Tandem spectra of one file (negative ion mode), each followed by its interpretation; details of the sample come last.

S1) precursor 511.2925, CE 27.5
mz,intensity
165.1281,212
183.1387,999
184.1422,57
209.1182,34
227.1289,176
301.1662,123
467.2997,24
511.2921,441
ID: Best ion formula, uncertain: C27H43O9-.
Peaks:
511.2921 C27H43O9- (precursor)
301.1662 C15H25O6-
227.1289 C12H19O4-
183.1387 C11H19O2-
165.1281 C11H17O-

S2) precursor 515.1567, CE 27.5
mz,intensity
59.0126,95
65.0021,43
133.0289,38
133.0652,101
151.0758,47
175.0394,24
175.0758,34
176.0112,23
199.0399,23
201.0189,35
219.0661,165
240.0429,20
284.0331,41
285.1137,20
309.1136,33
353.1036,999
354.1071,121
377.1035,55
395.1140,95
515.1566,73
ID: [M-H]- of C26H28O11; a weak lead is Luteone 7-glucoside, CC(C)=CCc1c(OC2OC(CO)C(O)C(O)C2O)cc2occ(-c3ccc(O)cc3O)c(=O)c2c1O or something close to it. Estimated probability 0.50.
Peaks:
515.1566 C26H27O11- (precursor)
395.1140 C22H19O7-
377.1035 C22H17O6-
353.1036 C20H17O6-
219.0661 C12H11O4-
151.0758 C9H11O2-
133.0652 C9H9O-

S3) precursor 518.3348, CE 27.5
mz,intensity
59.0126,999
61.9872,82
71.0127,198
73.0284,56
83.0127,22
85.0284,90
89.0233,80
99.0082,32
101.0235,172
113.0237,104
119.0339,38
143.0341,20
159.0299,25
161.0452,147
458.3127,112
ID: Best ion formula, uncertain: C27H44N5O5-. Estimated probability 0.75.
Peaks:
458.3127 C25H40N5O3- (loss of C2H4O2)
161.0452 C6H9O5-

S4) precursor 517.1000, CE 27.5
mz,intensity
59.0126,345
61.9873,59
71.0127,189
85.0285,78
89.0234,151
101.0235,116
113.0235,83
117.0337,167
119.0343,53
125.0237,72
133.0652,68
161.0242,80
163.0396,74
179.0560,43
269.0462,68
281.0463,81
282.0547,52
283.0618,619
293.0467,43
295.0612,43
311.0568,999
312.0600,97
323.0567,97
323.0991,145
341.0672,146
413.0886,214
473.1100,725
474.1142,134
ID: [M-H]- of C24H22O13; best candidate, uncertain: O=C(O)CC(=O)OCC1OC(c2c(O)cc(O)c3c(=O)cc(-c4ccc(O)cc4)oc23)C(O)C(O)C1O. Estimated probability 0.59.
Possible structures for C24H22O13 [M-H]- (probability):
O=C(O)CC(=O)OCC1OC(c2c(O)cc(O)c3c(=O)cc(-c4ccc(O)cc4)oc23)C(O)C(O)C1O (59%)
something else (41%)
Peaks:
473.1100 C23H21O11- (loss of CO2)
413.0886 C21H17O9-
341.0672 C18H13O7-
323.0567 C18H11O6-
311.0568 C17H11O6-
295.0612 C17H11O5-
293.0467 C17H9O5-
283.0618 C16H11O5-
281.0463 C16H9O5-
269.0462 C15H9O5-
179.0560 C6H11O6-
163.0396 C9H7O3-
161.0242 C9H5O3-
133.0652 C9H9O-
125.0237 C6H5O3-
119.0343 C4H7O4-

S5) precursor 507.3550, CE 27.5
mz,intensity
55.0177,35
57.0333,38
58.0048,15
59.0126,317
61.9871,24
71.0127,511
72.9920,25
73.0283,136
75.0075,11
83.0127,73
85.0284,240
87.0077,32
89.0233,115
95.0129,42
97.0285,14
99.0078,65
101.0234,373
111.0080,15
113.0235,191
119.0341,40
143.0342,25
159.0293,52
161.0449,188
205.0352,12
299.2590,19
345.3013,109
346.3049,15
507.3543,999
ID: Candidate ion formulas, none certain: C27H47N4O5- (score 0.16, explains 95%). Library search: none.

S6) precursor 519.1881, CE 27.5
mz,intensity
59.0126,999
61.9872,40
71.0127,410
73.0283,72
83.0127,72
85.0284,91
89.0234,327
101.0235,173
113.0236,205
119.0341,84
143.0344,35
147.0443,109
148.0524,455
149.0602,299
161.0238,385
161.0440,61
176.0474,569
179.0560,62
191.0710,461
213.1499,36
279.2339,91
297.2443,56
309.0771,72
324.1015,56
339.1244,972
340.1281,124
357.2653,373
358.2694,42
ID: Losses from the precursor: C6H12O6 to 339.1244. Candidate ion formulas, none certain: C27H27N4O7- (score 0.15, explains 91%). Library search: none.

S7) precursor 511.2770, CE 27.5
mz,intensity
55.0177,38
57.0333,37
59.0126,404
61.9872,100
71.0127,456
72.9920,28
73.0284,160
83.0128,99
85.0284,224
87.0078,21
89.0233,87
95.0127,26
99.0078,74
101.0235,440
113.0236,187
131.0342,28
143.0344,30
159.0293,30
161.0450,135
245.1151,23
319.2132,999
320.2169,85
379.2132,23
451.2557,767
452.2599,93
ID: Losses from the precursor: C2H4O2 to 451.2557. Candidate ion formulas, none certain: C24H39N4O8- (score 0.14, explains 89%). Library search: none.

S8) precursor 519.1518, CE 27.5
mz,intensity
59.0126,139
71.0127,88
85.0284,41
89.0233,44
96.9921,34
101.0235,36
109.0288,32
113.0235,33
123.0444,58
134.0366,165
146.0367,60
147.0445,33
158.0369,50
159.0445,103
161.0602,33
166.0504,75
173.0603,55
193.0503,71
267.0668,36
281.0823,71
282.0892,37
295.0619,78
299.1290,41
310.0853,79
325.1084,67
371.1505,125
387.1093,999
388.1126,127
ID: Losses from the precursor: C5H8O4 to 387.1093. Candidate ion formulas, none certain: C26H23N4O8- (score 0.18, explains 91%). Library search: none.

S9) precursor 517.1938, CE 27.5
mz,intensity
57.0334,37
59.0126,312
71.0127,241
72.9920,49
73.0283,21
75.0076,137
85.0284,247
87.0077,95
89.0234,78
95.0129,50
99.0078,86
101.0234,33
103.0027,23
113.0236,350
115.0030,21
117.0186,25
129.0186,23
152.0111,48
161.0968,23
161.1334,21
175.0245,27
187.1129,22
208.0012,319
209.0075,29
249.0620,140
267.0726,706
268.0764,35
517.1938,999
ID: Candidate ion formulas, none certain: C24H29N4O9- (score 0.24, explains 94%). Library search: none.

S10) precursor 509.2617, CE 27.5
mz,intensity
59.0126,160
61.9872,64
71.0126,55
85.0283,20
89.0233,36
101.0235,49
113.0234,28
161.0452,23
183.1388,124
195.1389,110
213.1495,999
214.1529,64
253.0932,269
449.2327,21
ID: Candidate ion formulas, none certain: C24H37N4O8- (score 0.08, explains 77%). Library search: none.

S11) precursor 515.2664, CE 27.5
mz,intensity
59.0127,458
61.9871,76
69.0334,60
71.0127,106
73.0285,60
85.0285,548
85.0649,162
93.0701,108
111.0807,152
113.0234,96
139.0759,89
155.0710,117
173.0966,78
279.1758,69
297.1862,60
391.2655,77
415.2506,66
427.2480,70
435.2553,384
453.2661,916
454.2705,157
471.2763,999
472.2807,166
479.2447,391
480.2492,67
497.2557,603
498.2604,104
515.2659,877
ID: Losses from the precursor: H2O to 497.2557, CO2 to 471.2763. Candidate ion formulas, none certain: C30H35N4O4- (score 0.34, explains 79%). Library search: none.

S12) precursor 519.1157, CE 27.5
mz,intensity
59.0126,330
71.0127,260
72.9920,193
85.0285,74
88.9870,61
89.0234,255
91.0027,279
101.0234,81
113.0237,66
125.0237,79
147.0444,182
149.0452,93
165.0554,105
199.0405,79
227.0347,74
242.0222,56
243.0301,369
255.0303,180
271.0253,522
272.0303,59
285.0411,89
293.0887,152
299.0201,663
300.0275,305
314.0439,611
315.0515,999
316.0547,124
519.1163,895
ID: [M-H]- of C24H24O13; a weak lead is isorhamnetin 3-(6''-acetylgalactoside), COc1cc(-c2oc3cc(O)cc(O)c3c(=O)c2OC2OC(COC(C)=O)C(O)C(O)C2O)ccc1O or something close to it. Likely class: Flavonoids. Estimated probability 0.52.
Possible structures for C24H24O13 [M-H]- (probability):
isorhamnetin 3-(6''-acetylgalactoside), COc1cc(-c2oc3cc(O)cc(O)c3c(=O)c2OC2OC(COC(C)=O)C(O)C(O)C2O)ccc1O (19%)
something else (81%)
Peaks:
519.1163 C24H23O13- (precursor)
315.0515 C16H11O7-
314.0439 C16H10O7-•
300.0275 C15H8O7-•
285.0411 C15H9O6-
243.0301 C13H7O5-
227.0347 C13H7O4-
199.0405 C12H7O3-
165.0554 C9H9O3-
149.0452 C5H9O5-
147.0444 C9H7O2-
125.0237 C6H5O3-
113.0237 C5H5O3-

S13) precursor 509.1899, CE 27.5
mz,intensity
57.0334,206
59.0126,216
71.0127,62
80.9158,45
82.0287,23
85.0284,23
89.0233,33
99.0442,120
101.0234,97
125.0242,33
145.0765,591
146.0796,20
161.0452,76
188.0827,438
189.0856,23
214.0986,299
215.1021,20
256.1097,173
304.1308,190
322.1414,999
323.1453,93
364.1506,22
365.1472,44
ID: C22H29N4O10-; most likely C22H30N4O10 as [M-H]-. No structure assigned. Estimated probability 0.78.
Peaks:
322.1414 C15H20N3O5-
304.1308 C15H18N3O4-
256.1097 C14H14N3O2-
214.0986 C12H12N3O-
188.0827 C10H10N3O-
161.0452 C6H9O5-
145.0765 C9H9N2-

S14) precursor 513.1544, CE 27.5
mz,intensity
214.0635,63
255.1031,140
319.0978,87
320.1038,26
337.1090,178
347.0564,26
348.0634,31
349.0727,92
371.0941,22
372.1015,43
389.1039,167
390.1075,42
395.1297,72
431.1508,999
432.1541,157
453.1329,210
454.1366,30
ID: Losses from the precursor: C2H4O2 to 453.1329. Candidate ion formulas, none certain: C22H29N2O10S- (score 0.46, explains 92%). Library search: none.

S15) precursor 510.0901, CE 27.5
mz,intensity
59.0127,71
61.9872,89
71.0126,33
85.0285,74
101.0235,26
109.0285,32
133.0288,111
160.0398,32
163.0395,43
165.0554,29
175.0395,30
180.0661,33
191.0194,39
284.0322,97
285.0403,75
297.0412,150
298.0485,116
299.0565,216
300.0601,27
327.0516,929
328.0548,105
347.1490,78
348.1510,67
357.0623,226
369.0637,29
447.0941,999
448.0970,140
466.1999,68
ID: Best ion formula, uncertain: C21H20NO14-. Estimated probability 0.68.
Peaks:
357.0623 C18H13O8-
327.0516 C17H11O7-
299.0565 C16H11O6-
298.0485 C16H10O6-•
297.0412 C16H9O6-
285.0403 C15H9O6-
163.0395 C9H7O3-
133.0288 C8H5O2-

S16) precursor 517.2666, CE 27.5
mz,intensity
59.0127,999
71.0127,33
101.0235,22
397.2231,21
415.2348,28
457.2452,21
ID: Candidate ion formulas, none certain: C26H37N4O7- (score 0.14, explains 96%). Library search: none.

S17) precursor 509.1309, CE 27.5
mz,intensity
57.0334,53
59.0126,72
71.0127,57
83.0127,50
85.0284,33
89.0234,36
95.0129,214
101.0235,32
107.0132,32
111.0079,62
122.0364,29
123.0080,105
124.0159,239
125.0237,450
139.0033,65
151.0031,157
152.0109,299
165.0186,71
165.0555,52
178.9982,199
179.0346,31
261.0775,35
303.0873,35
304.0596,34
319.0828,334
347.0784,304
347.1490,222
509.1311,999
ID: Losses from the precursor: C6H10O5 to 347.0784. Low-mass fragments fit 122.0364 C5H4N3O-. No confident formula. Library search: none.

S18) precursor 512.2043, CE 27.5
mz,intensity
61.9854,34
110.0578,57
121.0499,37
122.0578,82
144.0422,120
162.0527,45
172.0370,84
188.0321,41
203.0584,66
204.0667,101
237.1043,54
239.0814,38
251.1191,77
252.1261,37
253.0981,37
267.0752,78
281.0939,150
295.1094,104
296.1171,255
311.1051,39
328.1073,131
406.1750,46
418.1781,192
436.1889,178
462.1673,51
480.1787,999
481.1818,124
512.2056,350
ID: Losses from the precursor: CH4O to 480.1787. Candidate ion formulas, none certain: C26H30N3O8- (score 0.11, explains 95%). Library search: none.

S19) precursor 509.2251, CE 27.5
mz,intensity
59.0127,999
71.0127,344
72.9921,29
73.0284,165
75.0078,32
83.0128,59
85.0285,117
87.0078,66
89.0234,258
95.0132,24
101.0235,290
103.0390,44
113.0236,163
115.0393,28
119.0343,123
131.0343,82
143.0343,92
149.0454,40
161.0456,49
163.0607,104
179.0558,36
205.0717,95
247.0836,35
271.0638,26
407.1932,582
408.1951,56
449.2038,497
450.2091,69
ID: Losses from the precursor: C2H4O2 to 449.2038. Candidate ion formulas, none certain: C23H33N4O9- (score 0.12, explains 94%). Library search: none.

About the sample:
Species named by the depositors: Lespedeza thunbergii subsp. Formosa
MS platform: Q Exactive
Title: Reference metabolome of Lespedeza thunbergii subsp. Formosa, several tissues, redundant spectra removed
